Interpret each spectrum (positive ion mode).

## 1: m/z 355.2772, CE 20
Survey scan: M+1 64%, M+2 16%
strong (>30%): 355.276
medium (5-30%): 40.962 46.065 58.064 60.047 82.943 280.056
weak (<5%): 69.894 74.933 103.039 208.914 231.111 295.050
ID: By mass alone: 58.064 C3H8N+, 46.065 C2H8N+. Observed at 1230 s.

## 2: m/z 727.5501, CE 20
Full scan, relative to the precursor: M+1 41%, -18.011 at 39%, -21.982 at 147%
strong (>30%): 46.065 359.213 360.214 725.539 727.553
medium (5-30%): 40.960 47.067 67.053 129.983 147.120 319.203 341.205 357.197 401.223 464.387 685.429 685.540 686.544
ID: Mass differences fit C2H2O to 685.540. By mass alone: 46.065 C2H8N+. Observed at 1230 s.

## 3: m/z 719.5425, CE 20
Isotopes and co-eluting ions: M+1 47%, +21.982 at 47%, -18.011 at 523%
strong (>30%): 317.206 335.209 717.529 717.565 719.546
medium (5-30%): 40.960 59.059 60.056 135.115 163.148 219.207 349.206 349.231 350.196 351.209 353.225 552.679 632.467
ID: By mass alone: 59.059 C2H7N2+. Observed at 1233 s.

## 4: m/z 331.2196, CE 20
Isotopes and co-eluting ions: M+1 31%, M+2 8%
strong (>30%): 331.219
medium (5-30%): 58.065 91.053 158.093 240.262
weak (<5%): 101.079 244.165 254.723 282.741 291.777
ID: By mass alone: 58.065 C3H8N+. Formula candidates: C16H31N2O5+ 0.31. Observed at 1232 s.

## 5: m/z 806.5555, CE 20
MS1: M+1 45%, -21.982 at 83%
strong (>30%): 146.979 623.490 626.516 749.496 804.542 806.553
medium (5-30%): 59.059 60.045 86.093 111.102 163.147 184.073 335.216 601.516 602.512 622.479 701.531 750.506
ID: By mass alone: 60.045 C2H6NO+, 59.059 C2H7N2+. Observed at 1233 s.

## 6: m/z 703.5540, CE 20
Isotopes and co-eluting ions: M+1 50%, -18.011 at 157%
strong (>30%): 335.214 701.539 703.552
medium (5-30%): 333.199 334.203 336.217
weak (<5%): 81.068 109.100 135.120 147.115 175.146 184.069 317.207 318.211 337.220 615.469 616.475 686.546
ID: C45H76NaO4+; most likely C45H76O4 as [M+Na]+. No structure assigned. A better scan would help confirm this. Observed at 1228 s.
Peak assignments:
  333.199: C18H30NaO4+
  335.214: C18H32NaO4+
  703.552: precursor

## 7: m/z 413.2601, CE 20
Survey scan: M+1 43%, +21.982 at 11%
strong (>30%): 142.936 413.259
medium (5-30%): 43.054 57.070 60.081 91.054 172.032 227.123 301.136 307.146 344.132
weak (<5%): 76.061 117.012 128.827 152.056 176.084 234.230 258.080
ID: By mass alone: 60.081 C3H10N+, 57.070 C4H9+, 43.054 C3H7+. Observed at 1234 s.

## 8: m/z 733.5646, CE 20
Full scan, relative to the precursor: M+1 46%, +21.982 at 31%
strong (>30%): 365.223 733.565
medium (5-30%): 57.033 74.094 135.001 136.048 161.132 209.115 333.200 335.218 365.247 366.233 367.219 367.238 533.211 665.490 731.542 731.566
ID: By mass alone: 74.094 C4H12N+, 57.033 C3H5O+. Observed at 1233 s.

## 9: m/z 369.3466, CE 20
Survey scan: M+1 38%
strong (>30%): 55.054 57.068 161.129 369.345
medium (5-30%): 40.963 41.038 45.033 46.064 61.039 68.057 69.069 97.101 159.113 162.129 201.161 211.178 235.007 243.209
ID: The ion is C27H45+. A better scan would help confirm this. Observed at 1230 s.
Chance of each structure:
  Cholesterol, CC(C)CCCC(C)C1CCC2C3CC=C4CC(O)CCC4(C)C3CCC12C as [M+H-H2O]+, p=0.10
  5beta-Cholestane-3alpha,12alpha-diol, CC(C)CCCC(C)C1CCC2C3CCC4CC(O)CCC4(C)C3CC(O)C12C as [M+H-2H2O]+, p=0.03
  9,10-seco-5,7,10(19)-cholestatriene, C=C1CCCCC1=CC=C1CCCC2(C)C1CCC2C(C)CCCC(C)C as [M+H]+, p=0.03
  none of these, p=0.84
Peak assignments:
  41.038: C3H5+
  55.054: C4H7+
  57.068: C4H9+
  69.069: C5H9+
  97.101: C7H13+
  201.161: C15H21+
  243.209: C18H27+

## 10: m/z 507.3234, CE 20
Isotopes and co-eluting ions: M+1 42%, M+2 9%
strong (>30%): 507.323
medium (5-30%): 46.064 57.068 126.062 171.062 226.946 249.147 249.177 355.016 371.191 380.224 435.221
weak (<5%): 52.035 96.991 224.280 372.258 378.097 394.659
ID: By mass alone: 57.068 C4H9+, 46.064 C2H8N+. Observed at 1230 s.

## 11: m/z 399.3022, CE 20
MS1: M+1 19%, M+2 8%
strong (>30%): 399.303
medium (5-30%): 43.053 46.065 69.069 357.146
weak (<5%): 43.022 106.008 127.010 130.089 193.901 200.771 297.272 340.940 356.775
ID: By mass alone: 69.069 C5H9+, 46.065 C2H8N+, 43.053 C3H7+. Observed at 1229 s.

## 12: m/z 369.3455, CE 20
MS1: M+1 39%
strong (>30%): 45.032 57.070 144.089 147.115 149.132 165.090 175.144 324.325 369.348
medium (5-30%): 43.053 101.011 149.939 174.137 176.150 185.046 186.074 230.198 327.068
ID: The ion is C27H45+. A better scan would help confirm this. Observed at 1233 s.

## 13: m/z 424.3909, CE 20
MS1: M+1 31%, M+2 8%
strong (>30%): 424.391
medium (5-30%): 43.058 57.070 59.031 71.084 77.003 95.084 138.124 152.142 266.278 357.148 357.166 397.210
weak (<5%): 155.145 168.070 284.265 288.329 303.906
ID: By mass alone: 71.084 C5H11+, 57.070 C4H9+. Observed at 1230 s.

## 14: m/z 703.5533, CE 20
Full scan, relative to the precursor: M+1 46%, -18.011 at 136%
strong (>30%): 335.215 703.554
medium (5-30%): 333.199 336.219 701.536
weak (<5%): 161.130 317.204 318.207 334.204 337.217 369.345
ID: C45H76NaO4+; most likely C45H76O4 as [M+Na]+. No structure assigned. A better scan would help confirm this. Observed at 1229 s.
Peak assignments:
  317.204: C18H30NaO3+
  333.199: C18H30NaO4+
  335.215: C18H32NaO4+
  703.554: precursor

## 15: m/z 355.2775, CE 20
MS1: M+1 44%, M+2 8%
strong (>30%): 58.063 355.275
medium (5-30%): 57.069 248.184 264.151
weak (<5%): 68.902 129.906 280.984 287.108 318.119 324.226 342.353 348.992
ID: By mass alone: 58.063 C3H8N+, 57.069 C4H9+. Observed at 1229 s.

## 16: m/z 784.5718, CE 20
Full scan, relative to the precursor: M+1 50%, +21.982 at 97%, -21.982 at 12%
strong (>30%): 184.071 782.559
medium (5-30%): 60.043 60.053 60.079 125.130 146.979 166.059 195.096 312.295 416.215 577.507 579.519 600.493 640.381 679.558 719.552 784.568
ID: Likely the lipid PC 36:3 (C44H82NO8P, [M+H]+). A better scan would help confirm this. Observed at 1231 s.
Peak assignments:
  60.043: C2H6NO+
  60.079: C3H10N+
  125.130: C9H17+
  184.071: C5H15NO4P+
  600.493: C38H66NO4+
  679.558: C38H80O7P+
  719.552: C40H80O8P+ (C4H3N lost)

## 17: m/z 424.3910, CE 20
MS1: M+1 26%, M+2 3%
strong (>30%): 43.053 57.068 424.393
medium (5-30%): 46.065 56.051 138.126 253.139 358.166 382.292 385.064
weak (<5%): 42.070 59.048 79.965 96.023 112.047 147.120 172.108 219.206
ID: Formula candidates: C30H50N+ 0.72. The first would be C30H49N as [M+H]+. Under C30H50N+: fragments: 138.126 C9H16N+, 57.068 C4H9+, 56.051 C3H6N+, 46.065 C2H8N+, 43.053 C3H7+. Observed at 1230 s.

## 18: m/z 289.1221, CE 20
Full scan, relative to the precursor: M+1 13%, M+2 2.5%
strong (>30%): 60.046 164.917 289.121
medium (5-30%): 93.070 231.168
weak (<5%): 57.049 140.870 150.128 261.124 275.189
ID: By mass alone: 150.128 C10H16N+, 93.070 C7H9+. Observed at 1231 s.

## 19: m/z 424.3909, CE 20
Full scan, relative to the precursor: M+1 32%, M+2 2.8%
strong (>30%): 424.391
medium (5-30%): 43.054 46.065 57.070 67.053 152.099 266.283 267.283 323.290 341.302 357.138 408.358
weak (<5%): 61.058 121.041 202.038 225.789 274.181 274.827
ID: Formula candidates: C30H50N+ 0.74. The first would be C30H49N as [M+H]+. Under C30H50N+: peaks explained: 408.358 C29H46N+, 266.283 C18H36N+, 67.053 C5H7+, 57.070 C4H9+, 46.065 C2H8N+, 43.054 C3H7+. Observed at 1231 s.

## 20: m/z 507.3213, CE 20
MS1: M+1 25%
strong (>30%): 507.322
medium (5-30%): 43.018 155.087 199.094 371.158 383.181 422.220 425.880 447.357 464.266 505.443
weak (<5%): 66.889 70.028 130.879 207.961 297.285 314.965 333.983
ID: By mass alone: 70.028 C3H4NO+, 43.018 C2H3O+. Observed at 1231 s.

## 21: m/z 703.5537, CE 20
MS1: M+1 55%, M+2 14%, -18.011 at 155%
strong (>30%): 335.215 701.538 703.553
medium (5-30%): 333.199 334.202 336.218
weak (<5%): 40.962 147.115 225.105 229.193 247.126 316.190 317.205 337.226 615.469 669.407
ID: C45H76NaO4+; most likely C45H76O4 as [M+Na]+. No structure assigned. A better scan would help confirm this. Observed at 1229 s.
Peak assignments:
  317.205: C18H30NaO3+
  333.199: C18H30NaO4+
  335.215: C18H32NaO4+
  703.553: precursor

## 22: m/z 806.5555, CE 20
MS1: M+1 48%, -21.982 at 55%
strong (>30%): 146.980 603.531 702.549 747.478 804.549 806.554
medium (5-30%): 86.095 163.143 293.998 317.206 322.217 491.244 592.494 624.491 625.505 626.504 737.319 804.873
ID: Mass differences fit C3H9N to 747.478. By mass alone: 86.095 C5H12N+. Observed at 1232 s.

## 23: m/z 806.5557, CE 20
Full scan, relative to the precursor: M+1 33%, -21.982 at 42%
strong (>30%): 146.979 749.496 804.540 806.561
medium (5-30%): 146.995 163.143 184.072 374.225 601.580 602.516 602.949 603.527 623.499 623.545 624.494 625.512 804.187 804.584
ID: Best ion formula, uncertain: C44H80NNaO8P+. What was isolated is the M+2 isotope of that ion. Observed at 1229 s.

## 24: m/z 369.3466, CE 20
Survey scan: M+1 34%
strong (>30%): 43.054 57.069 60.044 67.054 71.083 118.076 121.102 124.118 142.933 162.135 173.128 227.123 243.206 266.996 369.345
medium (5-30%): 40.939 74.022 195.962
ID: The ion is C27H45+. A better scan would help confirm this. Observed at 1232 s.
Chance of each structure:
  Cholesterol, CC(C)CCCC(C)C1CCC2C3CC=C4CC(O)CCC4(C)C3CCC12C as [M+H-H2O]+, p=0.11
  CC(C)CCCC(C)C1CCC2C3=CC=C4CCCCC4(C)C3CCC21C as [M+H]+, p=0.03
  none of these, p=0.86
Peak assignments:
  43.054: C3H7+
  57.069: C4H9+
  67.054: C5H7+
  71.083: C5H11+
  121.102: C9H13+
  369.345: precursor

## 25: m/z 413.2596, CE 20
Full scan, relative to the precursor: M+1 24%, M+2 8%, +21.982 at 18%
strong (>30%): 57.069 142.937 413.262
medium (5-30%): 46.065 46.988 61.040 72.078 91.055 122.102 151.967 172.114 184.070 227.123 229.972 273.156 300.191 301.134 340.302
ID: By mass alone: 57.069 C4H9+, 46.065 C2H8N+. Observed at 1232 s.

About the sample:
Sample origin: Homo sapiens
Mass spectrometer: Bruker TIMS tof MS
Material: urine
Extract: FASP filtrate
Sample: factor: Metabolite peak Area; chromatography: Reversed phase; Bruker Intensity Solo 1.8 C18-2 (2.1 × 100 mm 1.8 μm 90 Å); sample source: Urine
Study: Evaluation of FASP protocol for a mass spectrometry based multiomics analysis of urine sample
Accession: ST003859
